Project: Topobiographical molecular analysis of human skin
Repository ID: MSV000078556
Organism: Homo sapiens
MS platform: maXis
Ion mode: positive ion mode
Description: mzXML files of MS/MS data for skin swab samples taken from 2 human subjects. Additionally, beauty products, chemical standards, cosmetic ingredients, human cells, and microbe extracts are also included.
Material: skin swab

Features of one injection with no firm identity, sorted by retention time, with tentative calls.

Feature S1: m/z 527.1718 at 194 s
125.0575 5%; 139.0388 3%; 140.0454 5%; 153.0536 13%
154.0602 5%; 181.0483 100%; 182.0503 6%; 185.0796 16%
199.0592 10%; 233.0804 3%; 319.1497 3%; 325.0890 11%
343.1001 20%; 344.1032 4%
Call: [M+H]+ of C24H30O13; a weak lead is COc1cc(C(=O)OCC2OC(Oc3cc(OC)c(OC)c(OC)c3)C(O)C(O)C2O)cc(OC)c1O or something close to it. Confidence 0.53.
Assigned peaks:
m/z 343.1001 C15H19O9+
m/z 325.0890 C15H17O8+
m/z 199.0592 C9H11O5+
m/z 185.0796 C9H13O4+
m/z 181.0483 C9H9O4+
m/z 153.0536 C8H9O3+
m/z 125.0575 C7H9O2+
Ranked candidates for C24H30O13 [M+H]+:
COc1cc(C(=O)OCC2OC(Oc3cc(OC)c(OC)c(OC)c3)C(O)C(O)C2O)cc(OC)c1O (12%)
COc1cc(OC)c(OC2OC(COC(=O)c3cc(OC)c(O)c(OC)c3)C(O)C(O)C2O)c(OC)c1 (in silico) (4%)
something else (84%)

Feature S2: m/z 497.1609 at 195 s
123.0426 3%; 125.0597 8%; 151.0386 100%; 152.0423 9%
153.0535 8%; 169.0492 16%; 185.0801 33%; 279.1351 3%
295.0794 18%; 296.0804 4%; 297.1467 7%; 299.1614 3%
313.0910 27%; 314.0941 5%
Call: [M+H]+ of C23H28O12; a weak lead is COc1cc(C(=O)OCC2OC(Oc3cc(OC)c(OC)c(OC)c3)C(O)C(O)C2O)ccc1O or something close to it. Confidence 0.52.
Assigned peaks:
m/z 313.0910 C14H17O8+
m/z 297.1467 C19H21O3+
m/z 295.0794 C14H15O7+
m/z 185.0801 C9H13O4+
m/z 169.0492 C8H9O4+
m/z 153.0535 C8H9O3+
m/z 151.0386 C8H7O3+
m/z 125.0597 C7H9O2+
Ranked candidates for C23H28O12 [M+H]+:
COc1cc(C(=O)OCC2OC(Oc3cc(OC)c(OC)c(OC)c3)C(O)C(O)C2O)ccc1O (35%)
something else (65%)

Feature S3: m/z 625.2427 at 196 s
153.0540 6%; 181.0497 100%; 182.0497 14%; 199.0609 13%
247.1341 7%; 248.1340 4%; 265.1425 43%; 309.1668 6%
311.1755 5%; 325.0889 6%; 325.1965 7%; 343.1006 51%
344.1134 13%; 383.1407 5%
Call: Tentative composition C30H41O14+. A better scan would help confirm this. Confidence 0.75.
Assigned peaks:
m/z 343.1006 C15H19O9+
m/z 325.0889 C15H17O8+
m/z 311.1755 C24H23+
m/z 309.1668 C17H25O5+
m/z 265.1425 C15H21O4+
m/z 247.1341 C15H19O3+
m/z 199.0609 C9H11O5+
m/z 181.0497 C9H9O4+
m/z 153.0540 C8H9O3+
Ranked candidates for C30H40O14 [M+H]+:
COc1cc(C(=O)OCC2OC(OC3CC4(C)COC(C)(C3)C4(O)C=CC(C)=CC(=O)O)C(O)C(O)C2O)cc(OC)c1O (19%)
something else (81%)

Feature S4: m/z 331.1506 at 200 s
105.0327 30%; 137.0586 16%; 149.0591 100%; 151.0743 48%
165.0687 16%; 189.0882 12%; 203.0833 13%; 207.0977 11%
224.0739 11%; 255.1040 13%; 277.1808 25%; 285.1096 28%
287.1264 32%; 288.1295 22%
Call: Tentative composition C19H23O5+. A better scan would help confirm this. Confidence 0.81.
Assigned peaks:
m/z 287.1264 C17H19O4+ (C2H4O lost)
m/z 285.1096 C17H17O4+ (C2H6O lost)
m/z 203.0833 C16H11+
m/z 189.0882 C12H13O2+
m/z 165.0687 C13H9+
m/z 151.0743 C9H11O2+
m/z 149.0591 C9H9O2+
m/z 137.0586 C8H9O2+
m/z 105.0327 C7H5O+

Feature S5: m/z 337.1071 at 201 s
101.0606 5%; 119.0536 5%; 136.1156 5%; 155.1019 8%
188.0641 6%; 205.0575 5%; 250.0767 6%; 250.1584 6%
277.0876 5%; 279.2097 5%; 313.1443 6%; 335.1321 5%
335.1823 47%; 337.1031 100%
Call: Tentative composition C18H18NaO5+. This ion alone may not settle the call.

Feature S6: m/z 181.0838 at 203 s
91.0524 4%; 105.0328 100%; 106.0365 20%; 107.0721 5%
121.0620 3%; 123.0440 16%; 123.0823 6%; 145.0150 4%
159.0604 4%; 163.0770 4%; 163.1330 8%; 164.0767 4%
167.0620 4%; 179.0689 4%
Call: Tentative composition C8H14NaO3+.

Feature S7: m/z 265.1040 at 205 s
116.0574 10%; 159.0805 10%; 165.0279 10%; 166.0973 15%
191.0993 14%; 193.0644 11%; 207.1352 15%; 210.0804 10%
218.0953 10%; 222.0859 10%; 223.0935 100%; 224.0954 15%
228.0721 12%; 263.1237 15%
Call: Tentative composition C14H17O5+. A better scan would help confirm this. Confidence 0.60.
Assigned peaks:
m/z 223.0935 C12H15O4+ (C2H2O lost)
m/z 193.0644 C14H9O+ (H8O4 lost)
m/z 159.0805 C11H11O+

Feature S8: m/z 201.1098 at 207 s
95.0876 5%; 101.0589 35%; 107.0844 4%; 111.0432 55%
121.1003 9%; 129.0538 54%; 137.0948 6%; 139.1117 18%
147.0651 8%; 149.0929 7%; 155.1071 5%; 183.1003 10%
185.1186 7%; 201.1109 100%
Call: Tentative composition C10H17O4+. A better scan would help confirm this. Confidence 0.55.
Assigned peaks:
m/z 201.1109 C10H17O4+ (precursor)
m/z 183.1003 C10H15O3+ (H2O lost)
m/z 155.1071 C9H15O2+ (CH2O2 lost)
m/z 147.0651 C6H11O4+ (C4H6 lost)
m/z 139.1117 C9H15O+ (CH2O3 lost)
m/z 137.0948 C9H13O+ (CH2O2 + H2O lost)
m/z 129.0538 C6H9O3+ (C4H8O lost)
m/z 121.1003 C9H13+ (CH4O4 lost)
m/z 111.0432 C6H7O2+ (C4H10O2 lost)
m/z 107.0844 C8H11+ (C2H6O4 lost)
m/z 101.0589 C5H9O2+

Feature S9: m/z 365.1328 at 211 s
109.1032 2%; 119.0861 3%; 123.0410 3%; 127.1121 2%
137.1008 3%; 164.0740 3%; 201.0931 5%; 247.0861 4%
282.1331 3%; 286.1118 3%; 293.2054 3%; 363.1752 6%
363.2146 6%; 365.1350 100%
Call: Tentative composition C20H22NaO5+. This ion alone may not settle the call.

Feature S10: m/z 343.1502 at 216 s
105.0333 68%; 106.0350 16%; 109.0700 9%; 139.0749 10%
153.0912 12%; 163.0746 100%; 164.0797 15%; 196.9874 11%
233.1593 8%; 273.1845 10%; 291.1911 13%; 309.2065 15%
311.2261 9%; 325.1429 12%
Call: [M+H]+ of C20H22O5; a weak lead is Di(propylene glycol) dibenzoate, CC(COCC(C)OC(=O)c1ccccc1)OC(=O)c1ccccc1 or something close to it. A better scan would help confirm this. Confidence 0.69.
Assigned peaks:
m/z 325.1429 C20H21O4+ (H2O lost)
m/z 163.0746 C10H11O2+
m/z 153.0912 C9H13O2+
m/z 139.0749 C8H11O2+
m/z 105.0333 C7H5O+
Ranked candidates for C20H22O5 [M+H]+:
Di(propylene glycol) dibenzoate, CC(COCC(C)OC(=O)c1ccccc1)OC(=O)c1ccccc1 (35%)
2-(2-benzoyloxypropoxy)propyl benzoate, CC(COC(=O)c1ccccc1)OCC(C)OC(=O)c1ccccc1 (7%)
3-(3-benzoyloxypropoxy)propyl benzoate, O=C(OCCCOCCCOC(=O)c1ccccc1)c1ccccc1 (5%)
something else (53%)

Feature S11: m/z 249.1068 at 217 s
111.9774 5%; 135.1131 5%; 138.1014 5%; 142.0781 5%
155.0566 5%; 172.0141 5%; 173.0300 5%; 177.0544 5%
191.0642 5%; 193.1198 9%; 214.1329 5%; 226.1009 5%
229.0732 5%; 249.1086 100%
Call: Tentative composition C12H18NaO4+. This ion alone may not settle the call.

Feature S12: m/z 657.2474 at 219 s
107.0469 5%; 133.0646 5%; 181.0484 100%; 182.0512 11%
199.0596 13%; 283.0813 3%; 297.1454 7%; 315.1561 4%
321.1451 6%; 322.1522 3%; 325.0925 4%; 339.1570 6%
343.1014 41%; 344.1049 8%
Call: Tentative composition C34H41O13+. Confidence 0.83.
Assigned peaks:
m/z 343.1014 C15H19O9+
m/z 339.1570 C21H23O4+
m/z 325.0925 C15H17O8+
m/z 321.1451 C21H21O3+
m/z 297.1454 C19H21O3+
m/z 199.0596 C9H11O5+
m/z 181.0484 C9H9O4+
m/z 133.0646 C9H9O+
m/z 107.0469 C7H7O+

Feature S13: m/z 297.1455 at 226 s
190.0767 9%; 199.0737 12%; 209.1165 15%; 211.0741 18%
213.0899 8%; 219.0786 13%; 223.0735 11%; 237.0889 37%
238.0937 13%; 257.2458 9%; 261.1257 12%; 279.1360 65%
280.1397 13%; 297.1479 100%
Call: Tentative composition C19H21O3+. Confidence 0.57.
Assigned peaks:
m/z 297.1479 C19H21O3+ (precursor)
m/z 279.1360 C19H19O2+ (H2O lost)
m/z 261.1257 C19H17O+ (2 H2O lost)
m/z 237.0889 C16H13O2+ (C3H8O lost)
m/z 223.0735 C15H11O2+ (C4H10O lost)
m/z 219.0786 C16H11O+ (C3H10O2 lost)
m/z 213.0899 C14H13O2+ (C5H8O lost)
m/z 211.0741 C14H11O2+ (C5H10O lost)
m/z 209.1165 C12H17O3+ (C7H4 lost)
m/z 199.0737 C13H11O2+ (C6H10O lost)

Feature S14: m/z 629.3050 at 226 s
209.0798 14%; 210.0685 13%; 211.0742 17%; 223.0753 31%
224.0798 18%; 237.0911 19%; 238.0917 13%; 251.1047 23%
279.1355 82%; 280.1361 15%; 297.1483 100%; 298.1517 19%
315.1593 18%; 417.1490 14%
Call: Tentative composition C38H45O8+. A better scan would help confirm this. Confidence 0.84.
Assigned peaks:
m/z 417.1490 C22H25O8+
m/z 315.1593 C19H23O4+
m/z 297.1483 C19H21O3+
m/z 279.1355 C19H19O2+
m/z 251.1047 C17H15O2+
m/z 237.0911 C16H13O2+
m/z 223.0753 C15H11O2+
m/z 211.0742 C14H11O2+
m/z 209.0798 C11H13O4+

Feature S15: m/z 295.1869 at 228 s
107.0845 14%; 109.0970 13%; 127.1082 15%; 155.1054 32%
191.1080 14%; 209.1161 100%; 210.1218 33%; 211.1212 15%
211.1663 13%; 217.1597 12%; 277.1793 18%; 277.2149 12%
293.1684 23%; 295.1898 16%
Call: Tentative composition C17H27O4+. A better scan would help confirm this. Confidence 0.74.
Assigned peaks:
m/z 295.1898 C17H27O4+ (precursor)
m/z 277.1793 C17H25O3+ (H2O lost)
m/z 217.1597 C15H21O+ (C2H6O3 lost)
m/z 211.1663 C13H23O2+ (C4H4O2 lost)
m/z 209.1161 C12H17O3+ (C5H10O lost)
m/z 155.1054 C9H15O2+
m/z 107.0845 C8H11+

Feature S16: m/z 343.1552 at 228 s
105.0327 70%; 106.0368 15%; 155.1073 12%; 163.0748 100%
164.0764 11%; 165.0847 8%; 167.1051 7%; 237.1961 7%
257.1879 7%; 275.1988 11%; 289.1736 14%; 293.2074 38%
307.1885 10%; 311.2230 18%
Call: Likely Di(propylene glycol) dibenzoate, CC(COCC(C)OC(=O)c1ccccc1)OC(=O)c1ccccc1 or a close isomer (C20H22O5, [M+H]+). Confidence 0.75.
Assigned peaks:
m/z 167.1051 C10H15O2+
m/z 163.0748 C10H11O2+
m/z 155.1073 C9H15O2+
m/z 105.0327 C7H5O+
Ranked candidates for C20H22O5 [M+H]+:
Di(propylene glycol) dibenzoate, CC(COCC(C)OC(=O)c1ccccc1)OC(=O)c1ccccc1 (35%)
2-(2-benzoyloxypropoxy)propyl benzoate, CC(COC(=O)c1ccccc1)OCC(C)OC(=O)c1ccccc1 (20%)
3-(3-benzoyloxypropoxy)propyl benzoate, O=C(OCCCOCCCOC(=O)c1ccccc1)c1ccccc1 (12%)
3-(2-benzoyloxypropoxy)propyl benzoate, CC(COCCCOC(=O)c1ccccc1)OC(=O)c1ccccc1 (4%)
something else (29%)

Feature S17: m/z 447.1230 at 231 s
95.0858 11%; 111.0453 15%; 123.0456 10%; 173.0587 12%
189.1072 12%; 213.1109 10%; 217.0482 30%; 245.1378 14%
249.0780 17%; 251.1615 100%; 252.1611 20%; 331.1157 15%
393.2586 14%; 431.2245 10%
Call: Tentative composition C22H23O10+. A better scan would help confirm this. Some main peaks are unassigned, so the spectrum may be mixed.

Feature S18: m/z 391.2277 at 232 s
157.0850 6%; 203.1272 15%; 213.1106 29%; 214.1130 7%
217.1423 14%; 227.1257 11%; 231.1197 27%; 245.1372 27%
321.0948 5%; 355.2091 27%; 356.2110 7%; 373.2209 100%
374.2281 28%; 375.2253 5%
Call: Tentative composition C19H35O8+.
Assigned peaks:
m/z 373.2209 C19H33O7+ (H2O lost)
m/z 355.2091 C19H31O6+ (2 H2O lost)
m/z 245.1372 C12H21O5+
m/z 231.1197 C11H19O5+
m/z 227.1257 C12H19O4+
m/z 217.1423 C11H21O4+
m/z 213.1106 C11H17O4+
m/z 203.1272 C10H19O4+
m/z 157.0850 C8H13O3+

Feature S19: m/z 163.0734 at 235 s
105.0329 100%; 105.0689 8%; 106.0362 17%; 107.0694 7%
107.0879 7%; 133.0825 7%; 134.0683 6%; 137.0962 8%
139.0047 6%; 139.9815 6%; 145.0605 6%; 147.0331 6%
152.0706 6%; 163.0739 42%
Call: Tentative composition C10H11O2+. A better scan would help confirm this. Confidence 0.79.
Assigned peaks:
m/z 163.0739 C10H11O2+ (precursor)
m/z 105.0689 C8H9+ (C2H2O2 lost)
m/z 105.0329 C7H5O+ (C3H6O lost)
Ranked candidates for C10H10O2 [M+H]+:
Allyl benzoate, C=CCOC(=O)c1ccccc1 (35%)
Benzoylacetone, CC(=O)CC(=O)c1ccccc1 (12%)
something else (53%)

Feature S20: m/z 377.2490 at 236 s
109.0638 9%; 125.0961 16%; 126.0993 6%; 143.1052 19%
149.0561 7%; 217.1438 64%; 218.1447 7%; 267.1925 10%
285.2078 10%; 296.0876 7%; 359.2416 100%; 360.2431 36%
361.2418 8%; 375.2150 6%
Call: Tentative composition C19H37O7+.
Assigned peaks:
m/z 359.2416 C19H35O6+ (H2O lost)
m/z 285.2078 C16H29O4+ (C3H8O3 lost)
m/z 267.1925 C16H27O3+
m/z 217.1438 C11H21O4+
m/z 143.1052 C8H15O2+
m/z 125.0961 C8H13O+
m/z 109.0638 C7H9O+

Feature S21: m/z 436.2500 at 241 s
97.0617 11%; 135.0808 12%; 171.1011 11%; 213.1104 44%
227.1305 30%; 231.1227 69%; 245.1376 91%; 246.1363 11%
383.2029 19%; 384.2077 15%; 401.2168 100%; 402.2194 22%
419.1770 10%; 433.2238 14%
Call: Tentative composition C20H38NO9+. A better scan would help confirm this. Confidence 0.90.
Assigned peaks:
m/z 401.2168 C20H33O8+ (H2O + NH3 lost)
m/z 383.2029 C20H31O7+ (2 H2O + NH3 lost)
m/z 245.1376 C12H21O5+
m/z 231.1227 C11H19O5+
m/z 213.1104 C11H17O4+
m/z 171.1011 C9H15O3+
m/z 135.0808 C9H11O+

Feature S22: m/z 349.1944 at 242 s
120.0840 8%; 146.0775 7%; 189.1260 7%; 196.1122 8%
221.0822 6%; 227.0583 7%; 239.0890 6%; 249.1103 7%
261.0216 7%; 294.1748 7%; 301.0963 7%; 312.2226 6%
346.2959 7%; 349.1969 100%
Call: Tentative composition C18H30NaO5+. This ion alone may not settle the call.

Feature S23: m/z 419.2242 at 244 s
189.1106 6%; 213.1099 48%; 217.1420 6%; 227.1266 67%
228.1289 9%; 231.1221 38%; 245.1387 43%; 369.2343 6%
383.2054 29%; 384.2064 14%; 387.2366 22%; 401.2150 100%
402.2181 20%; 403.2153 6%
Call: Tentative composition C20H35O9+.
Assigned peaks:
m/z 401.2150 C20H33O8+ (H2O lost)
m/z 383.2054 C20H31O7+ (2 H2O lost)
m/z 245.1387 C12H21O5+
m/z 231.1221 C11H19O5+
m/z 227.1266 C12H19O4+
m/z 217.1420 C11H21O4+
m/z 213.1099 C11H17O4+
m/z 189.1106 C9H17O4+

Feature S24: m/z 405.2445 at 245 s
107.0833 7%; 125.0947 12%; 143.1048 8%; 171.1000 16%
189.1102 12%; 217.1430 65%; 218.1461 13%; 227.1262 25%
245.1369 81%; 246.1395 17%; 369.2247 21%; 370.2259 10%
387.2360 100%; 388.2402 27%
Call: Tentative composition C20H37O8+.
Assigned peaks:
m/z 387.2360 C20H35O7+ (H2O lost)
m/z 369.2247 C20H33O6+ (2 H2O lost)
m/z 245.1369 C12H21O5+
m/z 227.1262 C12H19O4+
m/z 217.1430 C11H21O4+
m/z 189.1102 C9H17O4+
m/z 171.1000 C9H15O3+
m/z 143.1048 C8H15O2+
m/z 125.0947 C8H13O+
m/z 107.0833 C8H11+

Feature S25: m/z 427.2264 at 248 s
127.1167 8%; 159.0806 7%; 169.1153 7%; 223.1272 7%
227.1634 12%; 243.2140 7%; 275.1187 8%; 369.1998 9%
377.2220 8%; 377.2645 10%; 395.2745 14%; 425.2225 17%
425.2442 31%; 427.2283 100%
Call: Ion formula C20H36NaO8+; adduct and structure open. This ion alone may not settle the call.

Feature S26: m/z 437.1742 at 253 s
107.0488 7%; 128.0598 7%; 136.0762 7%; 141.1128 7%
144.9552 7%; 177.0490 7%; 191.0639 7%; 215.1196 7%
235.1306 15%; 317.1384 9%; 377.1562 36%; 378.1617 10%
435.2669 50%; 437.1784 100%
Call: Tentative composition C20H30NaO9+. A better scan would help confirm this.

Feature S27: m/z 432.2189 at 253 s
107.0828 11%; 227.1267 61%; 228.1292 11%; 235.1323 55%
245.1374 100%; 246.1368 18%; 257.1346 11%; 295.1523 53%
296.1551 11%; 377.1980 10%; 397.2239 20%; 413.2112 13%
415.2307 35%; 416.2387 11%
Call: Likely formula C20H30O9 ([M+NH4]+, ion C20H34NO9+). A better scan would help confirm this. Confidence 0.78.
Assigned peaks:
m/z 295.1523 C16H23O5+
m/z 257.1346 C13H21O5+
m/z 245.1374 C12H21O5+
m/z 235.1323 C14H19O3+
m/z 227.1267 C12H19O4+
Ranked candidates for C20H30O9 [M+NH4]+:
C=C(CCOC(C)=O)CC1CC(OC(C)=O)C(OC(C)=O)C(CCOC(C)=O)O1 (10%)
something else (90%)

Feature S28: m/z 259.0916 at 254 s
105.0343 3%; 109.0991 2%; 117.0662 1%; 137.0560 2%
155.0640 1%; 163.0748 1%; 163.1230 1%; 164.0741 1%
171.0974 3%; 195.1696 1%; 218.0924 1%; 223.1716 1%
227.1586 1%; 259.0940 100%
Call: Ion formula C13H16NaO4+; adduct and structure open. This ion alone may not settle the call.

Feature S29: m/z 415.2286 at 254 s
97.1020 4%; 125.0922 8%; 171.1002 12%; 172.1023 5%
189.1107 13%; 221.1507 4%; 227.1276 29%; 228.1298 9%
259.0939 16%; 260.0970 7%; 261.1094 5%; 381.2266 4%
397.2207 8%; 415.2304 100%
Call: Tentative composition C21H35O8+. This ion alone may not settle the call. Confidence 0.61.
Assigned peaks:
m/z 415.2304 C21H35O8+ (precursor)
m/z 397.2207 C21H33O7+ (H2O lost)
m/z 227.1276 C12H19O4+
m/z 221.1507 C14H21O2+
m/z 189.1107 C9H17O4+
m/z 171.1002 C9H15O3+
m/z 97.1020 C7H13+
